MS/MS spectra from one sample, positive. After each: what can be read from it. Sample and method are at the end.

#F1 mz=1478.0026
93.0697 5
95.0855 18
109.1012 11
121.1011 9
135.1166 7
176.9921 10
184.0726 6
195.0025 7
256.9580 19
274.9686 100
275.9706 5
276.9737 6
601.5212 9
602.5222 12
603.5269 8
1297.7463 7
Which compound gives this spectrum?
A weak lead: CL 72:5, C81H148O17P2, [M+Na]+. A better scan would help confirm this. (p = 0.53). Retention time: 3904 s.
Peaks: 274.9686 = C3H10NaO9P2+; 256.9580 = C3H8NaO8P2+; 195.0025 = C3H9NaO6P+; 176.9921 = C3H7NaO5P+; 135.1166 = C10H15+; 121.1011 = C9H13+; 109.1012 = C8H13+; 95.0855 = C7H11+; 93.0697 = C7H9+

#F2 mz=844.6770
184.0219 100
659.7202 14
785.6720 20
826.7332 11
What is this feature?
Ion formula probably C48H95NO8P+. A better scan would help confirm this. Retention time: 3908 s.

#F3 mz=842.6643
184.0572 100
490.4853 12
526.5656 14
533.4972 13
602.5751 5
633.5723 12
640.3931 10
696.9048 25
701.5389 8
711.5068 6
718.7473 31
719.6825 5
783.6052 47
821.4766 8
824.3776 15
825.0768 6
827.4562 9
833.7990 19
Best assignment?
Ion formula probably C48H93NO8P+. A better scan would help confirm this. Retention time: 3864 s.

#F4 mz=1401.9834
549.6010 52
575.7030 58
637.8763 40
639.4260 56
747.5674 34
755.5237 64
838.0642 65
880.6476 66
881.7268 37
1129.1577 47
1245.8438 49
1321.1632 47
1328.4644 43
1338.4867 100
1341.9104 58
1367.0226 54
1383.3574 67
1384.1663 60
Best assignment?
Ion formula probably C77H143O17P2+. This ion alone may not settle the call. Much of the strong signal is not assigned to this ion. Retention time: 3881 s.

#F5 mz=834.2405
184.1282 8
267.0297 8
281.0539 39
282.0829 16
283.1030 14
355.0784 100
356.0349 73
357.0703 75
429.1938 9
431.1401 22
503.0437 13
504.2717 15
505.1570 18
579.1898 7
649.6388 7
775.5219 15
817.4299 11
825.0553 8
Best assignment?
Likely siloxane background ion. A better scan would help confirm this. (p = 0.93). Retention time: 3858 s.

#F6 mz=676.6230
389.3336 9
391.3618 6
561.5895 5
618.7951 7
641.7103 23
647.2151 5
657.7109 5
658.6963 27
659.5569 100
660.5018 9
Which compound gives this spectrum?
Ion formula probably C43H82NO4+. A better scan would help confirm this. Much of the strong signal is not assigned to this ion. Retention time: 3867 s.

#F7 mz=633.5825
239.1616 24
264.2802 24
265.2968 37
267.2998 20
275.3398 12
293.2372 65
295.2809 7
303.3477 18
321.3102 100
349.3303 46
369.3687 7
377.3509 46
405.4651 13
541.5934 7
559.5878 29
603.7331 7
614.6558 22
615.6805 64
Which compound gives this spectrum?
Ion formula probably C41H77O4+. A better scan would help confirm this. Retention time: 3861 s.

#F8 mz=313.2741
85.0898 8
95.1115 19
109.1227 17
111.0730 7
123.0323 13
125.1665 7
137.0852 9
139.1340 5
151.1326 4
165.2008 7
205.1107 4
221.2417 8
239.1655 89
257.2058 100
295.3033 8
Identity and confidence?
Ion formula probably C19H37O3+. A better scan would help confirm this. Retention time: 3856 s.

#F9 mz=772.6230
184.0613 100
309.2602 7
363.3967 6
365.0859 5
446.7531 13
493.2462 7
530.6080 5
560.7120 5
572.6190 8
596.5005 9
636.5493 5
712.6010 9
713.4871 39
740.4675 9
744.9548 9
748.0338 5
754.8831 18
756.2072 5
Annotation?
A weak lead: PC O-36:2, C44H86NO7P, [M+H]+. A better scan would help confirm this. (p = 0.51). Retention time: 3856 s.
Peaks: 712.6010 = C42H83NO5P+ (C2H4O2 lost); 636.5493 = C39H75NO3P+; 596.5005 = C32H71NO6P+; 363.3967 = C26H51+; 184.0613 = C8H10NO4+

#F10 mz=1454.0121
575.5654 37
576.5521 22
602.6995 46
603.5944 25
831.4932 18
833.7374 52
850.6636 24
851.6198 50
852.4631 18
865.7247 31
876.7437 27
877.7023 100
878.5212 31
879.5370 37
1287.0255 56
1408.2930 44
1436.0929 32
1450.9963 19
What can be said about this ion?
Ion formula probably C81H147O17P2+. This ion alone may not settle the call. Much of the strong signal is not assigned to this ion. Retention time: 3915 s.

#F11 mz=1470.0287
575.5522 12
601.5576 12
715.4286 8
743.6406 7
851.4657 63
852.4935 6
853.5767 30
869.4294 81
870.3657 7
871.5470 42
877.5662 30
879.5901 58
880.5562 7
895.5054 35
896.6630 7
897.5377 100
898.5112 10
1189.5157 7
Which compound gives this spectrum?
Ion formula probably C81H148NO17P2+. What was isolated is the M+1 isotope of that ion. Retention time: 3848 s.

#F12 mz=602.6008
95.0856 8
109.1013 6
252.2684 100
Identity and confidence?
By mass alone: 109.1013 C8H13+, 95.0856 C7H11+. Retention time: 3879 s.

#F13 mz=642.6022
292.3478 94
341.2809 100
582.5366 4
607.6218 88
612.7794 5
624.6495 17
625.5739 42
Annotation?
Ion formula probably C39H80NO5+. Retention time: 3845 s.

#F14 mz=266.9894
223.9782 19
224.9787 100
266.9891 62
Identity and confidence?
Likely inorganic or metal-containing ion. (p = 0.80). Retention time: 3911 s.

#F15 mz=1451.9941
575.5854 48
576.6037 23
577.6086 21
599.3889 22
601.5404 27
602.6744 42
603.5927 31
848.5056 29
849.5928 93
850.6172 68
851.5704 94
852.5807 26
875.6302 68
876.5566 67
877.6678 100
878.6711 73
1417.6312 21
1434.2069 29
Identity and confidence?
Ion formula probably C81H145O17P2+. This ion alone may not settle the call. Much of the strong signal is not assigned to this ion. Retention time: 3849 s.

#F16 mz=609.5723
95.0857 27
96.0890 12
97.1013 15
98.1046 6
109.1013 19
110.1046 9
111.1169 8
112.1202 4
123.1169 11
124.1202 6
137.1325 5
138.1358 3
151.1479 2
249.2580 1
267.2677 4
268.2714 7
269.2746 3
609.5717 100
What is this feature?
Ion formula probably C39H75O4+. What was isolated is the M+2 isotope of that ion. (p = 0.78). Retention time: 3852 s.

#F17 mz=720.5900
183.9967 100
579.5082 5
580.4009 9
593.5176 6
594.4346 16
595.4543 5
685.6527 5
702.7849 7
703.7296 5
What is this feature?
Ion formula probably C40H83NO7P+. A better scan would help confirm this. Much of the strong signal is not assigned to this ion. Retention time: 3876 s.

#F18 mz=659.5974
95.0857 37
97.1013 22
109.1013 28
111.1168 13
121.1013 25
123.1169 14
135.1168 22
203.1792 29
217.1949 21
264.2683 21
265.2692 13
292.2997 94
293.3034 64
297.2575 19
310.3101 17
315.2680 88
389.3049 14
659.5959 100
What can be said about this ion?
The ion is C43H79O4+. Likely class: Glycerolipids. A better scan would help confirm this. (p = 0.97). Retention time: 3867 s.
Peaks: 659.5959 = C43H79O4+ (precursor); 389.3049 = C25H41O3+; 315.2680 = C22H35O+; 297.2575 = C22H33+; 217.1949 = C16H25+; 203.1792 = C15H23+; 135.1168 = C10H15+; 123.1169 = C9H15+; 121.1013 = C9H13+; 111.1168 = C8H15+; 109.1013 = C8H13+; 97.1013 = C7H13+; 95.0857 = C7H11+

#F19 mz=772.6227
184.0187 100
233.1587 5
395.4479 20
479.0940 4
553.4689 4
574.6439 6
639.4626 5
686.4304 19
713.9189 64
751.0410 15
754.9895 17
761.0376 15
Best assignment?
Ion formula probably C44H87NO7P+. A better scan would help confirm this. Much of the strong signal is not assigned to this ion. Retention time: 3921 s.

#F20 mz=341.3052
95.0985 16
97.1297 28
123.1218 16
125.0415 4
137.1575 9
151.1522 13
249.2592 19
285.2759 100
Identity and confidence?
The ion is C21H41O3+. A better scan would help confirm this. Retention time: 3850 s.

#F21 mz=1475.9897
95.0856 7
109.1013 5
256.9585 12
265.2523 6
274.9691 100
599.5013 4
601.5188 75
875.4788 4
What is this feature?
Ion formula probably C81H146NaO17P2+. (p = 0.71). Retention time: 3899 s.
Peaks: 274.9691 = C3H10NaO9P2+; 265.2523 = C18H33O+; 256.9585 = C3H8NaO8P2+; 109.1013 = C8H13+; 95.0856 = C7H11+

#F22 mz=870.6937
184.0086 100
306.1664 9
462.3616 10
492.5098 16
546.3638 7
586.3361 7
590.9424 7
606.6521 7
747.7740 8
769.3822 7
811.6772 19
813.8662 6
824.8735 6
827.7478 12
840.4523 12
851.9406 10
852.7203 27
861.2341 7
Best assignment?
Ion formula probably C50H97NO8P+. A better scan would help confirm this. Retention time: 3907 s.

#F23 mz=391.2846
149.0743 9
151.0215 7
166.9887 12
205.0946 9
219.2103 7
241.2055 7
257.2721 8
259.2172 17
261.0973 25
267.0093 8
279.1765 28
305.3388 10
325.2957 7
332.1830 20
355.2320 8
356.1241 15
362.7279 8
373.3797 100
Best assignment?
Ion formula probably C24H39O4+. A better scan would help confirm this. Much of the strong signal is not assigned to this ion. Retention time: 3907 s.

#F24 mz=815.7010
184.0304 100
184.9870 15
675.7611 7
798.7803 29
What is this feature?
A weak lead: SM 42:1;O2, C47H95N2O6P, [M+H]+. (p = 0.61). Retention time: 3906 s.

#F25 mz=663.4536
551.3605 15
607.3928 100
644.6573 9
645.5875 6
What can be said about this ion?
Likely Tris(2,4-di-tert-butylphenyl)phosphate, CC(C)(C)c1ccc(OP(=O)(Oc2ccc(C(C)(C)C)cc2C(C)(C)C)Oc2ccc(C(C)(C)C)cc2C(C)(C)C)c(C(C)(C)C)c1 (C42H63O4P, [M+H]+). A better scan would help confirm this. (p = 0.74). Retention time: 3865 s.
Peaks: 607.3928 = C38H56O4P+ (C4H8 lost)
Structure candidates for C42H63O4P [M+H]+, most likely first: Tris(2,4-di-tert-butylphenyl)phosphate, CC(C)(C)c1ccc(OP(=O)(Oc2ccc(C(C)(C)C)cc2C(C)(C)C)Oc2ccc(C(C)(C)C)cc2C(C)(C)C)c(C(C)(C)C)c1: 0.74; tris(3,5-ditert-butylphenyl) phosphate, CC(C)(C)c1cc(OP(=O)(Oc2cc(C(C)(C)C)cc(C(C)(C)C)c2)Oc2cc(C(C)(C)C)cc(C(C)(C)C)c2)cc(C(C)(C)C)c1: 0.04; other: 0.22

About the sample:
Organism or sample type: Homo sapiens
Instrument: LTQ Orbitrap Velos
This injection: time: 7 h; strain: Calu-3; treatment: pandemic H1N1 influenza virus (Cal04); extract: MPLEx chloroform/methanol, organic phase (lipids); material: cultured lung cells, lipid extract; method: lipidomics LC-MS/MS, positive mode, C18 column, LTQ Orbitrap Velos
Dataset: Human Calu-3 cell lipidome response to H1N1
